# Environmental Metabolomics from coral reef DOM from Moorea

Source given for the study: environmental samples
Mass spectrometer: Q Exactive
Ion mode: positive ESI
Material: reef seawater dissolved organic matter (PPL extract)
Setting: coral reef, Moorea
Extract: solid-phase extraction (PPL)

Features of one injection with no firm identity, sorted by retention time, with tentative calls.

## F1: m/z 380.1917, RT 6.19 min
87.044 100 C4H7O2+
105.055 26 C4H9O3+
155.070 94 C8H11O3+
173.081 56 C8H13O4+
191.091 38 C8H15O5+ loss of C8H15NO4
241.107 7
259.117 28 C12H19O6+ loss of C4H11NO3
277.128 14 C12H21O7+ loss of C4H9NO2
Result: [M+NH4]+ of C16H26O9, probably CC(O)CC(=O)OC(C)CC(=O)OC(C)CC(=O)OC(C)CC(=O)O. Likely class: Carboxylic acids and derivatives.
Structure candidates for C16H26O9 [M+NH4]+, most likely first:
  CC(O)CC(=O)OC(C)CC(=O)OC(C)CC(=O)OC(C)CC(=O)O (0.71)
  other (0.29)

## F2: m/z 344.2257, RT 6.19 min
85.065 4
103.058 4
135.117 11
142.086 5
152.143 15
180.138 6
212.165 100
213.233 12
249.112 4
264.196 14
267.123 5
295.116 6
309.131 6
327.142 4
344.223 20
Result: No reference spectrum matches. Formula candidates: C18H34NO3S+ (score 0.50, explains 70%). The first would be C18H33NO3S as [M+H]+. Assuming C18H34NO3S+: peaks explained: 264.196 C16H26NO2+, 212.165 C12H22NO2+, 180.138 C11H18NO+, 152.143 C10H18N+, 142.086 C7H12NO2+, 135.117 C10H15+, 103.058 C5H11S+, 85.065 C5H9O+.

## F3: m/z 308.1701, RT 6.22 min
87.044 80 C4H7O2+
101.060 100 C5H9O2+
105.055 5 C4H9O3+
119.070 98 C5H11O3+ loss of C8H15NO4
137.096 6 C9H13O+ loss of C4H13NO6
155.070 46 C8H11O3+ loss of C5H15NO4
173.081 35 C8H13O4+ loss of C5H13NO3
187.096 13 C9H15O4+ loss of C4H11NO3
191.091 9 C8H15O5+ loss of C5H11NO2
205.107 34 C9H17O5+ loss of C4H9NO2
211.133 4 C12H19O3+ loss of CH7NO4
259.117 4 C12H19O6+ loss of CH7NO
Result: Tentatively COC(=O)CC(C)OC(=O)CC(C)OC(=O)CC(C)O (C13H22O7, [M+NH4]+).
Structure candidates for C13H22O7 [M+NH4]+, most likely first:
  COC(=O)CC(C)OC(=O)CC(C)OC(=O)CC(C)O (0.51)
  other (0.49)

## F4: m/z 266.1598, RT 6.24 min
97.065 12 C6H9O+ loss of C5H15NO5
115.075 100 C6H11O2+ loss of C5H13NO4
117.055 94 C5H9O3+ loss of C6H15NO3
125.060 5 C7H9O2+ loss of C4H15NO4
171.065 13 C8H11O4+ loss of C3H13NO2
206.117 11
238.144 7
Result: Likely formula C11H20O6 ([M+NH4]+, ion C11H24NO6+). This scan alone may not settle the call.

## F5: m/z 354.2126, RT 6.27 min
99.044 4 C5H7O2+
115.075 67 C6H11O2+
117.055 100 C5H9O3+
127.075 7 C7H11O2+
141.091 36 C8H13O2+
161.081 11 C7H13O4+ loss of C8H19NO4
319.151 7
322.128 6
337.164 7
Result: Likely formula C15H28O8 ([M+NH4]+, ion C15H32NO8+).

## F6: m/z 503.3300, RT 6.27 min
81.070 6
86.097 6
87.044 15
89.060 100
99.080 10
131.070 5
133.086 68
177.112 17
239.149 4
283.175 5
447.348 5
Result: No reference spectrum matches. No formula scored well. Fragments with one fitting formula: 133.086 C6H13O3+, 99.080 C6H11O+, 89.060 C4H9O2+, 87.044 C4H7O2+, 86.097 C5H12N+, 81.070 C6H9+.

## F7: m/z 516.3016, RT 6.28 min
86.097 10
89.060 15 C4H9O2+
99.044 8 C5H7O2+
101.060 55 C5H9O2+
117.055 100 C5H9O3+
133.086 10 C6H13O3+
155.070 7 C8H11O3+
161.081 9 C7H13O4+
167.071 7 C9H11O3+
325.106 7
329.102 7
343.116 7
343.156 7
357.133 7
389.116 8
389.161 7
403.134 8
421.140 9
447.345 9
449.142 11
449.187 7
467.146 9
Result: Tentative composition C22H46NO12+.

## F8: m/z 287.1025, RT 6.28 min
93.070 5 C7H9+ loss of C8H6N2O4
113.096 4
119.086 4 C9H11+ loss of C6H4N2O4
121.065 4 C8H9O+ loss of C7H6N2O3
135.080 6 C9H11O+ loss of C6H4N2O3
145.102 4 C11H13+ loss of C4H2N2O4
163.076 5 C10H11O2+ loss of C5H4N2O2
167.071 7 C9H11O3+ loss of C6H4N2O
177.055 9 C10H9O3+ loss of C5H6N2O
177.091 5 C11H13O2+ loss of C4H2N2O2
179.060 8 C12H7N2+ loss of C3H8O4
181.086 5
195.102 5
209.080 7 C11H13O4+ loss of C4H2N2
211.087 13 C13H11N2O+ loss of C2H4O3
237.112 4
255.077 100 C14H11N2O3+ loss of CH4O
287.101 12 C15H15N2O4+ precursor
Result: Likely formula C15H14N2O4 ([M+H]+, ion C15H15N2O4+).
Structure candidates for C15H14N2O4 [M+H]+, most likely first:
  COC(OC)c1nc(C(=O)O)cc2c1[nH]c1ccccc12 (in silico) (0.14)
  other (0.86)

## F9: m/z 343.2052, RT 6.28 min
83.049 2 C5H7O+
83.086 2 C6H11+
88.022 8 C3H6NS+
97.065 11 C6H9O+
101.060 4 C5H9O2+
105.048 19 C3H9N2S+
125.060 11 C7H9O2+
130.032 4 C5H8NOS+
142.032 6 C6H8NOS+
153.139 3 C9H17N2+ loss of C8H14O3S
157.086 4 C8H13O3+ loss of C9H18N2S
159.047 4 C7H11O2S+ loss of C10H20N2O
184.043 5 C8H10NO2S+ loss of C9H21NO
187.127 3 C9H19N2S+ loss of C8H12O3
191.070 2
191.107 2 C12H15O2+ loss of C5H16N2OS
202.053 8 C8H12NO3S+ loss of C9H19N
205.086 2
233.082 2
261.129 4
265.105 2
343.205 100 C17H31N2O3S+ precursor
Result: Tentative composition C17H31N2O3S+.

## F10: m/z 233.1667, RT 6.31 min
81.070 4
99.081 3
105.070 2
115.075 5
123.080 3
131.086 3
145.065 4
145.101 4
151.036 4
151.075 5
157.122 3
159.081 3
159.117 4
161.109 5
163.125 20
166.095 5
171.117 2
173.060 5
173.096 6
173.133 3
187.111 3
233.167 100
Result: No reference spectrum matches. Formula candidates: C12H26O2P+ (score 0.22, explains 43%). Fragments with one fitting formula: 173.133 C13H17+, 159.117 C12H15+, 145.101 C11H13+, 131.086 C10H11+, 123.080 C8H11O+, 105.070 C8H9+, 99.081 C6H11O+, 81.070 C6H9+.

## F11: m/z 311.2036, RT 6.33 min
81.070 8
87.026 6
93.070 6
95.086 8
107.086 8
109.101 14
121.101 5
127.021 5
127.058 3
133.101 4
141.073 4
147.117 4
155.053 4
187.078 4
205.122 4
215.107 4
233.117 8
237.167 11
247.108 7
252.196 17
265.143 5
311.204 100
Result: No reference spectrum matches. No formula scored well. Fragments with one fitting formula: 147.117 C11H15+, 133.101 C10H13+, 121.101 C9H13+, 109.101 C8H13+, 107.086 C8H11+, 95.086 C7H11+, 93.070 C7H9+, 81.070 C6H9+.

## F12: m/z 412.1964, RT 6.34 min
84.081 18
86.097 48
126.103 32
204.138 30 C13H18NO+
229.122 18 C15H17O2+ loss of C5H13NO6
257.118 21
271.133 28 C17H19O3+ loss of C3H11NO5
285.113 17 C17H17O4+ loss of C3H13NO4
289.143 21 C17H21O4+ loss of C3H9NO4
299.128 37 C18H19O4+ loss of C2H11NO4
303.122 20 C17H19O5+ loss of C3H11NO3
317.138 39 C18H21O5+ loss of C2H9NO3
331.154 38 C19H23O5+ loss of CH7NO3
335.149 24 C18H23O6+ loss of C2H7NO2
345.133 39 C19H21O6+ loss of CH9NO2
349.165 38 C19H25O6+ loss of CH5NO2
359.149 28 C20H23O6+ loss of 2 H2O + NH3
363.144 39 C19H23O7+ loss of CH7NO
374.255 100
377.160 76 C20H25O7+ loss of H2O + NH3
380.178 17
395.173 52
Result: Tentative composition C20H30NO8+.

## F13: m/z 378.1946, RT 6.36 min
81.034 16 C5H5O+
95.086 19 C7H11+
113.060 17 C6H9O2+
133.101 42 C10H13+
140.143 60 C9H18N+
147.117 19 C11H15+
151.112 40 C10H15O+
161.096 19 C11H13O+
165.128 100 C11H17O+
172.043 17 C7H10NO2S+
193.122 48 C12H17O2+ loss of C5H15NO4S
211.132 24 C12H19O3+ loss of C5H13NO3S
221.117 29
223.132 19 C13H19O3+ loss of C4H13NO3S
225.148 34 C13H21O3+ loss of C4H11NO3S
243.159 28 C13H23O4+ loss of C4H9NO2S
275.131 16 C13H23O4S+ loss of C4H9NO2
343.155 18
346.169 19 C16H28NO5S+ loss of CH4O
360.185 16 C17H30NO5S+ loss of H2O
361.166 30
378.198 58 C17H32NO6S+ precursor
Result: Likely formula C17H31NO6S ([M+H]+, ion C17H32NO6S+).

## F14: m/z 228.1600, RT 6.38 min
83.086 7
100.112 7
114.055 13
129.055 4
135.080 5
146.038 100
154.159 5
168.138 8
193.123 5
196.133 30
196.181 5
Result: Likely formula C12H21NO3 ([M+H]+, ion C12H22NO3+).

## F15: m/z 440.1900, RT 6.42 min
281.117 37 C18H17O3+ loss of C3H13NO6
285.112 39
285.149 40 C18H21O3+ loss of C3H9NO6
299.127 47 C18H19O4+ loss of C3H11NO5
313.106 39 C18H17O5+ loss of C3H13NO4
313.143 40 C19H21O4+ loss of C2H9NO5
317.138 49 C18H21O5+ loss of C3H9NO4
327.122 59 C19H19O5+ loss of C2H11NO4
327.159 49 C20H23O4+ loss of CH7NO5
331.120 40
345.133 82 C19H21O6+ loss of C2H9NO3
359.150 52 C20H23O6+ loss of CH7NO3
359.186 43
363.144 49 C19H23O7+ loss of C2H7NO2
373.126 62
377.158 60 C20H25O7+ loss of CH5NO2
387.184 55
391.135 89
405.147 100
405.192 68
408.168 37
423.160 82
Result: Likely formula C21H26O9 ([M+NH4]+, ion C21H30NO9+).

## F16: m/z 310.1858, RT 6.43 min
115.075 79 C6H11O2+ loss of C7H17NO5
117.055 100 C5H9O3+ loss of C8H19NO4
120.081 9
127.075 6 C7H11O2+ loss of C6H17NO5
161.081 27 C7H13O4+ loss of C6H15NO3
Result: Likely formula C13H24O7 ([M+NH4]+, ion C13H28NO7+).

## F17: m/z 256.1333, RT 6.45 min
91.054 10 C7H7+ loss of C9H11NO2
121.065 100 C8H9O+ loss of C8H9NO
136.076 4 C8H10NO+ loss of C8H8O
138.091 21 C8H12NO+ loss of C8H6O
196.096 6
196.133 28
238.144 12
256.133 12 C16H18NO2+ precursor
Result: Tentatively N-[2-(4-hydroxyphenyl)ethyl]-2-phenylacetamide, O=C(Cc1ccccc1)NCCc1ccc(O)cc1 (C16H17NO2, [M+H]+).
Structure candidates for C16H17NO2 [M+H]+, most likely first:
  N-[2-(4-hydroxyphenyl)ethyl]-2-phenylacetamide, O=C(Cc1ccccc1)NCCc1ccc(O)cc1 (0.64)
  other (0.36)

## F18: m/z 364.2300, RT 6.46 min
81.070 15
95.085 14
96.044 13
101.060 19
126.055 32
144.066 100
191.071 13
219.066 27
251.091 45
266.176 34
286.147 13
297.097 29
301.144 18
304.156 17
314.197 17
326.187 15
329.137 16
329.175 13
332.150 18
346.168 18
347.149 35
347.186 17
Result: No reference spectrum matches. No formula scored well. Fragments with one fitting formula: 144.066 C6H10NO3+, 126.055 C6H8NO2+, 101.060 C5H9O2+, 96.044 C5H6NO+, 95.085 C7H11+, 81.070 C6H9+.

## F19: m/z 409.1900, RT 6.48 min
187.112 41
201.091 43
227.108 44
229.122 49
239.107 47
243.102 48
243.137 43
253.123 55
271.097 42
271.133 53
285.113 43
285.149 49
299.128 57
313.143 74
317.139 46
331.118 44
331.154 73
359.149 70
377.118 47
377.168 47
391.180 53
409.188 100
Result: Probably not a sample metabolite as such: calcium adduct ion, CaC17H36NO5Cl+.

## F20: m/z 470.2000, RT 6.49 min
99.044 76 C5H7O2+
241.123 38 C16H17O2+
283.133 38
297.112 42
315.122 46
329.138 46 C19H21O5+ loss of C3H11NO5
333.134 41 C18H21O6+ loss of C4H11NO4
343.117 54 C19H19O6+ loss of C3H13NO4
343.155 39 C20H23O5+ loss of C2H9NO5
357.133 57 C20H21O6+ loss of C2H11NO4
357.171 40 C21H25O5+ loss of CH7NO5
361.126 48
375.144 78 C20H23O7+ loss of C2H9NO3
385.123 38
389.157 46
403.133 65
403.177 38
417.143 36
421.145 87
435.158 100
447.346 38
453.170 43
Result: Likely formula C22H28O10 ([M+NH4]+, ion C22H32NO10+).

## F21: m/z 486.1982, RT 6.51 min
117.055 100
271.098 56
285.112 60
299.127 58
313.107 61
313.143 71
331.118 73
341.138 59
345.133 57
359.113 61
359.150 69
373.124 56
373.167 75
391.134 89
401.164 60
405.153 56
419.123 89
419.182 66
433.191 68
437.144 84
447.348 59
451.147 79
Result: Tentative composition C22H32NO11+.

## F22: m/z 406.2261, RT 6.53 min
81.070 10 C6H9+
85.101 7 C6H13+
86.097 11 C5H12N+
95.086 6 C7H11+
99.044 7 C5H7O2+
99.081 6 C6H11O+
102.055 21 C4H8NO2+
111.044 8 C6H7O2+
113.096 15 C7H13O+
129.055 9 C6H9O3+
134.027 6 C4H8NO2S+
141.091 7 C8H13O2+
177.127 8 C12H17O+
193.159 21 C13H21O+
199.181 7
203.143 6 C14H19O+
221.154 100 C14H21O2+ loss of C5H15NO4S
239.165 6 C14H23O3+ loss of C5H13NO3S
253.180 28 C15H25O3+ loss of C4H11NO3S
370.207 6
388.219 6
406.225 32 C19H36NO6S+ precursor
Result: Likely formula C19H35NO6S ([M+H]+, ion C19H36NO6S+).
